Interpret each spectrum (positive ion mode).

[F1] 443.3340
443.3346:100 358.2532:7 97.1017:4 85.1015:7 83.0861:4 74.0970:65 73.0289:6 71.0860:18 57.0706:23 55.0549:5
Composition C23H48NaO6+; not identified further. Another ion of the same compound would help confirm this. Observed at 10.9 min.

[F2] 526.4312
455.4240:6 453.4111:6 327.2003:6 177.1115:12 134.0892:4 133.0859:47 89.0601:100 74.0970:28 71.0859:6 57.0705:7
Ion formula probably C27H60NO8+. Class: Organooxygen compounds. Observed at 10.9 min.
Peak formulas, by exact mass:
  71.0859 C5H11+
  57.0705 C4H9+

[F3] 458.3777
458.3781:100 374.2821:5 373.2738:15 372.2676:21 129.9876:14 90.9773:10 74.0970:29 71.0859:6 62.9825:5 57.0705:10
Small ions: 74.0970 C4H12N+, 71.0859 C5H11+. Observed at 10.9 min.

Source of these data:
Source given for the study: environmental samples
MS platform: Q Exactive HF
Study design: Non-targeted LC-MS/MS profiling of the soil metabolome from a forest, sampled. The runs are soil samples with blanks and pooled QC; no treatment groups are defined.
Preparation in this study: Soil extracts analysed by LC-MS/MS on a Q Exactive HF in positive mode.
Setting: forest
Material: forest soil
Method: positive mode LC-MS/MS, Q Exactive HF
Title: Tuebingen Forest Soil Meta-Metabolome
